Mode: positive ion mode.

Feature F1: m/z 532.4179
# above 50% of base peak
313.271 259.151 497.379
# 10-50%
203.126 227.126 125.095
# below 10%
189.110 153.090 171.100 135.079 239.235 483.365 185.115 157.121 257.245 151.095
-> Likely formula C29H54O7 ([M+NH4]+, ion C29H58NO7+). Class: Glycerolipids. Confidence 0.97. It comes off at 717 s.
Assigned peaks: 125.095 C8H13O+; 153.090 C9H13O2+; 171.100 C9H15O3+; 189.110 C9H17O4+; 203.126 C10H19O4+; 227.126 C12H19O4+; 259.151 C13H23O5+; 313.271 C19H37O3+; 497.379 C29H53O6+ loss of H2O + NH3
Candidates for C29H54O7 [M+NH4]+, with the chance of each: CCCCCCCCCCCCCCCC(=O)OCC(CO)OC(=O)CCCCCCCC(=O)OC (in silico), p=0.05; CCCCCCCCCCCCCCCC(=O)OC(CO)COC(=O)CCCCCCCC(=O)OC (in silico), p=0.05; not listed, p=0.90

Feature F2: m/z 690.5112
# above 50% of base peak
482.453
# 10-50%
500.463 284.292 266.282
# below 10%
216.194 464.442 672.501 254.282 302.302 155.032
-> Probably HexCer 31:1;O4, C37H71NO10, as [M+H]+. Confidence 0.79. It comes off at 757 s.
Assigned peaks: 216.194 C12H26NO2+; 266.282 C18H36N+; 284.292 C18H38NO+; 464.442 C30H58NO2+; 482.453 C30H60NO3+; 500.463 C30H62NO4+

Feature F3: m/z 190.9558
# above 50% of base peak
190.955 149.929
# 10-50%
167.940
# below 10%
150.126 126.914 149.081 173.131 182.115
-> Likely inorganic or metal-containing ion. Confidence 0.80. It comes off at 737 s.

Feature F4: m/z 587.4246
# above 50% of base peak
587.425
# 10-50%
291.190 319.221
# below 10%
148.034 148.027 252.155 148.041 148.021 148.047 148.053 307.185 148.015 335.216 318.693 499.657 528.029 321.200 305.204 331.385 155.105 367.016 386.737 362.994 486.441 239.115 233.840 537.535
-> Tentative composition C34H60NaO6+. Confidence 0.71. It comes off at 689 s.
Assigned peaks: 291.190 C16H28NaO3+; 307.185 C16H28NaO4+; 319.221 C18H32NaO3+; 335.216 C18H32NaO4+; 587.425 precursor

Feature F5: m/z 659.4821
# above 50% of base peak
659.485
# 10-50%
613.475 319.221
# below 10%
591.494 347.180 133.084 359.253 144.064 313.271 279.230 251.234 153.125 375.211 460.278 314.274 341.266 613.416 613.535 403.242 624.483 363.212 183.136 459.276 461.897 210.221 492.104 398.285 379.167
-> Tentative formulas, best first: C38H68NaO7+ (76% of fragment height). Precursor loses CH2O2 to 613.475. It comes off at 729 s.

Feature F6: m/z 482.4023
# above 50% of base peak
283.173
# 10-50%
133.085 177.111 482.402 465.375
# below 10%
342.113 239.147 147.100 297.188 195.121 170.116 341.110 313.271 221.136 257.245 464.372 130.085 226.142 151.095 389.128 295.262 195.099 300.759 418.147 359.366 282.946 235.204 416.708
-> Likely formula C25H52O7 ([M+NH4]+, ion C25H56NO7+). Confidence 0.86. It comes off at 655 s.
Assigned peaks: 147.100 C7H15O3+; 170.116 C9H16NO2+; 195.121 C8H19O5+; 239.147 C10H23O6+; 283.173 C12H27O7+; 297.188 C13H29O7+; 465.375 C25H53O7+ loss of NH3; 482.402 precursor
Candidates for C25H52O7 [M+NH4]+, with the chance of each: CCCCCCCCCCCCCOCCOCCOCCOCCOCCOCCO, p=0.15; CCCCCCCCCCCC(C)OCCOCCOCCOCCOCCOCCO (in silico), p=0.08; not listed, p=0.77

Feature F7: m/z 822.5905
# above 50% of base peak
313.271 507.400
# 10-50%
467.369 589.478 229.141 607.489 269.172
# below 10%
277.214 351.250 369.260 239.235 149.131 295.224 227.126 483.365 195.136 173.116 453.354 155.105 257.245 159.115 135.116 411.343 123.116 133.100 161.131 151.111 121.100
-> Likely formula C43H80O13 ([M+NH4]+, ion C43H84NO13+). Confidence 0.75. It comes off at 659 s.
Assigned peaks: 229.141 C12H21O4+; 269.172 C15H25O4+; 277.214 C18H29O2+; 313.271 C19H37O3+; 351.250 C21H35O4+; 369.260 C21H37O5+; 467.369 C28H51O5+

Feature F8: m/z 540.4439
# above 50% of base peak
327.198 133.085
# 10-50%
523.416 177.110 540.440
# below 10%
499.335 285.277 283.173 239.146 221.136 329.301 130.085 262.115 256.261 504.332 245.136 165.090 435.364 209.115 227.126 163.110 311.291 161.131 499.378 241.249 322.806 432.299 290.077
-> Likely formula C28H58O8 ([M+NH4]+, ion C28H62NO8+). Confidence 0.84. It comes off at 668 s.
Assigned peaks: 239.146 C10H23O6+; 283.173 C12H27O7+; 285.277 C18H37O2+; 327.198 C14H31O8+; 523.416 C28H59O8+ loss of NH3; 540.440 precursor
Candidates for C28H58O8 [M+NH4]+, with the chance of each: CCCCCCCCCCCCCCOCCOCCOCCOCCOCCOCCOCCO, p=0.26; CCCCCCCCCCCCC(C)OCCOCCOCCOCCOCCOCCOCCO (in silico), p=0.06; not listed, p=0.68

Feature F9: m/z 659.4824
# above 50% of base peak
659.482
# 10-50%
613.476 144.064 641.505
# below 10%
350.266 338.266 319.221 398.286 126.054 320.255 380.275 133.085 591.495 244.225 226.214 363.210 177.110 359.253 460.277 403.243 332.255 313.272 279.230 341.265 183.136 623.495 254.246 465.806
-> Precursor loses CH2O2 to 613.476. By mass alone: 144.064 C6H10NO3+, 133.085 C6H13O3+, 126.054 C6H8NO2+. It comes off at 744 s.

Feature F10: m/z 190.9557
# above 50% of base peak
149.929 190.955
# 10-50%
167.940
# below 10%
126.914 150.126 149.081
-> Likely inorganic or metal-containing ion. Confidence 0.80. It comes off at 766 s.

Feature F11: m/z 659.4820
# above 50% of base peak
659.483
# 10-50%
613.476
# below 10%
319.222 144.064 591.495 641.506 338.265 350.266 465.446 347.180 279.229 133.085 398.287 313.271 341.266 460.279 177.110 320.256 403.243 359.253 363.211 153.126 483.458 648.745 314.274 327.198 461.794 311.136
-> Precursor loses CH2O2 to 613.476. By mass alone: 144.064 C6H10NO3+. It comes off at 750 s.

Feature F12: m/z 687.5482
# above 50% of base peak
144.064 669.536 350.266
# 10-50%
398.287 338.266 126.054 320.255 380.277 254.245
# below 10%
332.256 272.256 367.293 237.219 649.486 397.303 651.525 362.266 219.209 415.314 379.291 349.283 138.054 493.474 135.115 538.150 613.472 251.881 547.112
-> Tentative formulas, best first: C38H75N2O8+ (90% of fragment height). Top candidate: [M+H]+ of C38H74N2O8. Under C38H75N2O8+: fragments: 669.536 C38H73N2O7+, 651.525 C38H71N2O6+, 398.287 C22H40NO5+, 397.303 C22H41N2O4+, 367.293 C21H39N2O3+, 350.266 C21H36NO3+, 338.266 C20H36NO3+, 332.256 C21H34NO2+, 320.255 C20H34NO2+, 272.256 C16H34NO2+, 254.245 C16H32NO+, 237.219 C16H29O+, 144.064 C6H10NO3+, 126.054 C6H8NO2+. Precursor loses H2O to 669.536. It comes off at 774 s.

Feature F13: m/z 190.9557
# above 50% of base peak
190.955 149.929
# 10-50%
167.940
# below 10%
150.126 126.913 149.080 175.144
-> Likely inorganic or metal-containing ion. Confidence 0.80. It comes off at 720 s.

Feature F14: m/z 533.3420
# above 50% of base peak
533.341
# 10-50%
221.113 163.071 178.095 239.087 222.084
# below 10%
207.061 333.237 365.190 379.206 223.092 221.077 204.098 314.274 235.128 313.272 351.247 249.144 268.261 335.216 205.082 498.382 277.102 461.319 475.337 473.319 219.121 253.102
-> Tentative formulas, best first: C29H50NaO7+ (94% of fragment height). It comes off at 676 s.

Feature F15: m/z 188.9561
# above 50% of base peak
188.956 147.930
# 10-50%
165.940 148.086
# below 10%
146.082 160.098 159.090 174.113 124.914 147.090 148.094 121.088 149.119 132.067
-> No annotation. It comes off at 724 s.

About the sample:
Acquired on: Orbitrap Fusion
Preparation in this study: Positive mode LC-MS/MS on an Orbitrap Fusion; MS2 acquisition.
Study design: Interlaboratory comparison of LC-MS profiling of marine dissolved organic matter and algal extracts. Samples include algal extract alone, a marine DOM matrix, and mixtures of algal extract with the matrix at different proportions.
Sample: method: positive mode, MS2, Orbitrap Fusion
Data set: DOM Interlab-LCMS 2021 - lab20
